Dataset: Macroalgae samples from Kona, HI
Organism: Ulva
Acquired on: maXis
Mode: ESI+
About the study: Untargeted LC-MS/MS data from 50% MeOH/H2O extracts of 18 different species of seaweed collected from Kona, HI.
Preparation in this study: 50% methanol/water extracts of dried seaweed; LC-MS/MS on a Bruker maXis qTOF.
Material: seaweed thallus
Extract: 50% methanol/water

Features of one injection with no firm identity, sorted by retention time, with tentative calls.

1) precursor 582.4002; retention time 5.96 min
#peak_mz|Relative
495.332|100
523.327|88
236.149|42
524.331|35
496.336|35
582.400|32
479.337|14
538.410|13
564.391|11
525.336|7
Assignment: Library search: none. No confident formula. Losses from the precursor: H2O to 564.391, CO2 to 538.410, C3H9N to 523.327.

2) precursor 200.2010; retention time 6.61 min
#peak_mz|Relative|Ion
200.200|100|precursor
88.076|18|C4H10NO+
102.092|18|C5H12NO+ (C7H14 lost)
116.107|5|C6H14NO+ (C6H12 lost)
91.055|3|
Assignment: Tentatively Dodecanamide, CCCCCCCCCCCC(N)=O or a related isomer (C12H25NO, [M+H]+). Confidence 0.60.
Structure candidates for C12H25NO [M+H]+, most likely first: Dodecanamide, CCCCCCCCCCCC(N)=O (0.60); none of these (0.40)

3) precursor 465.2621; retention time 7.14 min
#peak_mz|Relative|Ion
155.011|100|C3H8O5P+
311.258|65|C19H35O3+
98.984|29|H4O4P+
312.262|22|
97.101|9|C7H13+
237.218|7|
83.087|7|
462.362|6|
229.049|5|
107.085|5|C8H11+
Assignment: A weak lead: LPG 16:1, C22H43O9P, [M+H-H2O]+. Confidence 0.66.

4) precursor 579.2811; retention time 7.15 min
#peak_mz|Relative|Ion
353.266|100|C19H38NaO4+
354.270|22|
230.994|14|C6H8NaO6S+
341.051|14|C9H18NaO10S+
579.280|13|precursor
249.003|12|
149.021|6|
115.037|4|C3H8NaO3+
212.983|4|
355.272|3|
Assignment: Likely the lipid SQMG 16:0 (C25H48O11S, [M+Na]+). Confidence 0.75.

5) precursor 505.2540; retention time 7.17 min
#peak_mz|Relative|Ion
195.003|100|C3H9NaO6P+
311.259|31|C19H35O3+
502.397|22|
237.152|20|
236.148|20|
196.006|10|
484.392|9|
238.154|9|
97.103|6|
176.993|5|C3H7NaO5P+
Assignment: Likely the lipid LPG 16:1 (C22H43O9P, [M+Na]+). Confidence 0.80.

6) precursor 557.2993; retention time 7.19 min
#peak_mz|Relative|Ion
313.274|100|C19H37O3+
239.237|47|C16H31O+
314.277|21|
95.086|12|C7H11+
257.246|10|C16H33O2+
240.240|9|
109.101|9|C8H13+
123.117|6|C9H15+
85.102|5|C6H13+
221.227|5|C16H29+
Assignment: A weak lead: SQMG 16:0, C25H48O11S, [M+H]+. Confidence 0.66.

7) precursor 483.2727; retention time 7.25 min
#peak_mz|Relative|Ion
311.258|100|C19H35O3+
155.010|27|C3H8O5P+
312.261|20|
98.984|12|H4O4P+
313.272|10|
173.020|7|C3H10O6P+
97.101|5|C7H13+
83.086|4|C6H11+
237.221|3|
111.117|2|
Assignment: A weak lead: LPG 16:1, C22H43O9P, [M+H]+. Confidence 0.57.

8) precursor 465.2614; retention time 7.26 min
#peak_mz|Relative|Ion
155.010|100|C3H8O5P+
311.258|55|C19H35O3+
98.985|25|H4O4P+
312.262|12|
237.221|7|C16H29O+
313.273|6|C19H37O3+
83.086|5|C6H11+
97.102|5|C7H13+
156.013|4|
136.999|4|
Assignment: A weak lead: LPG 16:1, C22H43O9P, [M+H-H2O]+. Confidence 0.58.

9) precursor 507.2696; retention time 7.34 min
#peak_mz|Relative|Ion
195.003|100|C3H9NaO6P+
313.273|41|C19H37O3+
176.992|10|C3H7NaO5P+
314.277|9|
311.257|8|
505.254|7|
507.269|4|precursor
196.005|4|
95.086|3|
269.039|2|
Assignment: Likely the lipid LPG 16:0 (C22H45O9P, [M+Na]+). Confidence 0.84.

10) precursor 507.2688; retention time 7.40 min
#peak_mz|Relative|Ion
195.002|100|C3H9NaO6P+
313.272|33|C19H37O3+
176.992|25|C3H7NaO5P+
505.253|25|
311.257|23|C19H35O3+
314.276|7|
413.206|7|
269.039|6|
312.260|6|
431.212|4|
Assignment: Likely the lipid LPG 16:0 (C22H45O9P, [M+Na]+). Confidence 0.81.

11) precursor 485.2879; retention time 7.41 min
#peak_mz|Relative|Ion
311.258|100|C19H35O3+
313.273|78|C19H37O3+
155.011|33|C3H8O5P+
312.262|21|
314.278|20|
98.984|8|H4O4P+
173.021|8|C3H10O6P+
97.102|7|C7H13+
257.248|6|C16H33O2+
483.345|4|
Assignment: Likely the lipid LPG 16:0 (C22H45O9P, [M+H]+). Confidence 0.76.

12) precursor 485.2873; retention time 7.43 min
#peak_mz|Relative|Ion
311.258|100|C19H35O3+
313.274|90|C19H37O3+
155.010|33|C3H8O5P+
314.278|21|
312.262|20|
98.985|12|H4O4P+
97.102|9|C7H13+
173.022|8|C3H10O6P+
111.118|4|
83.087|4|
Assignment: Likely the lipid LPG 16:0 (C22H45O9P, [M+H]+). Confidence 0.76.

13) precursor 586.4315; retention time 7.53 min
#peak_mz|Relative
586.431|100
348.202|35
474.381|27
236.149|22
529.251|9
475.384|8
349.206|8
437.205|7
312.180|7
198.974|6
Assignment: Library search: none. Candidate ion formulas, none certain: C32H60NO8+, score 0.61. Under C32H60NO8+: main product ions: 474.381 C26H52NO6+, 348.202 C16H30NO7+, 312.180 C16H26NO5+.

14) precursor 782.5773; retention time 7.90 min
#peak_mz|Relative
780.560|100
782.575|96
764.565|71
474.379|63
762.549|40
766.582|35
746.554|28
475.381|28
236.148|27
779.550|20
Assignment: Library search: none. No confident formula. Losses from the precursor: H2O to 764.565, 2 H2O to 746.554.

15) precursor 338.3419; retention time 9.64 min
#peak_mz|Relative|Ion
135.117|100|C10H15+
83.086|82|C6H11+
121.101|79|C9H13+
97.101|77|C7H13+
149.132|72|C11H17+
95.086|64|C7H11+
338.340|62|precursor
100.076|61|C5H10NO+
111.081|56|C7H11O+
109.101|54|C8H13+
Assignment: Likely formula C22H43NO ([M+H]+, ion C22H44NO+). Likely class: Fatty Acyls. Confidence 0.97.

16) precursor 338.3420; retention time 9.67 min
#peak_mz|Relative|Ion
97.101|100|C7H13+
83.086|88|C6H11+
135.117|88|C10H15+
121.101|79|C9H13+
95.086|74|C7H11+
338.342|62|precursor
100.076|61|C5H10NO+
149.132|60|C11H17+
109.101|56|C8H13+
107.086|52|C8H11+
Assignment: Likely formula C22H43NO ([M+H]+, ion C22H44NO+). Likely class: Fatty Acyls. Confidence 0.98.

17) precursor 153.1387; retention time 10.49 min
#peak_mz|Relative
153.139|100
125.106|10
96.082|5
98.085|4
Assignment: Composition C9H17N2+; not identified further. This scan alone may not settle the call.

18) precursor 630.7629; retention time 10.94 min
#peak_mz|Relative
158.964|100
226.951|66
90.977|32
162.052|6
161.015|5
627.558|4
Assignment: Likely inorganic or metal-containing ion. Confidence 0.80.

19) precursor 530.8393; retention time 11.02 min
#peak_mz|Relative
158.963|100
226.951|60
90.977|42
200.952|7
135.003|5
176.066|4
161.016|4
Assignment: Probably not a sample metabolite as such: salt cluster ion, C5H9O12Cl2Na7K+. Confidence 0.85.

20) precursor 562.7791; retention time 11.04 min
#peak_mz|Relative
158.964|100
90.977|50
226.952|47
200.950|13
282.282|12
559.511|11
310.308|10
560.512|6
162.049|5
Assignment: Likely inorganic or metal-containing ion. Confidence 0.80.

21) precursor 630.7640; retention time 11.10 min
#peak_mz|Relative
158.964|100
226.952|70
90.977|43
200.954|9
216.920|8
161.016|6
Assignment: Likely inorganic or metal-containing ion. Confidence 0.80.

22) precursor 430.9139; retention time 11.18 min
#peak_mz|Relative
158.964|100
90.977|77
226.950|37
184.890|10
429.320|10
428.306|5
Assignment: Probably not a sample metabolite as such: salt cluster ion, C6H6O12Na7+. Confidence 0.84.

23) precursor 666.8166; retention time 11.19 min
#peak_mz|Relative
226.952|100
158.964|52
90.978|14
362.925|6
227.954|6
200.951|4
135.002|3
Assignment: Likely inorganic or metal-containing ion. Confidence 0.80.

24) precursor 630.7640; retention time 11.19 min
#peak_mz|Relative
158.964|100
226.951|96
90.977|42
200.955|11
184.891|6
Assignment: Likely inorganic or metal-containing ion. Confidence 0.80.

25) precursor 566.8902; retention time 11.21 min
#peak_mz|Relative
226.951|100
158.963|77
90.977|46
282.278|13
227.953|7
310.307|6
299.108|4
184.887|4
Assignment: Likely inorganic or metal-containing ion. Confidence 0.80.

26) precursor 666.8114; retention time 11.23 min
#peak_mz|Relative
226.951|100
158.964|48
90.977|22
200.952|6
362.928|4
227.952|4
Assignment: Likely inorganic or metal-containing ion. Confidence 0.80.

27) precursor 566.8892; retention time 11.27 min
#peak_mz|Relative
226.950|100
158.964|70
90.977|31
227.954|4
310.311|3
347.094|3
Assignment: Likely inorganic or metal-containing ion. Confidence 0.80.

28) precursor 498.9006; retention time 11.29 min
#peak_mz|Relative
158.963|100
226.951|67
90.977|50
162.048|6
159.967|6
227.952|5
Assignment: Probably not a sample metabolite as such: salt cluster ion, C7H3O10F6Na6+. Confidence 0.96.

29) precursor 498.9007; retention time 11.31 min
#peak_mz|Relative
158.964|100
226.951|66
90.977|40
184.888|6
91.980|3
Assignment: Probably not a sample metabolite as such: salt cluster ion, C7H3O10F6Na6+. Confidence 0.96.

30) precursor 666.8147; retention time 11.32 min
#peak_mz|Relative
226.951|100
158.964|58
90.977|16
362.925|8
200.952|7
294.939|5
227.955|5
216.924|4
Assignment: Likely inorganic or metal-containing ion. Confidence 0.80.
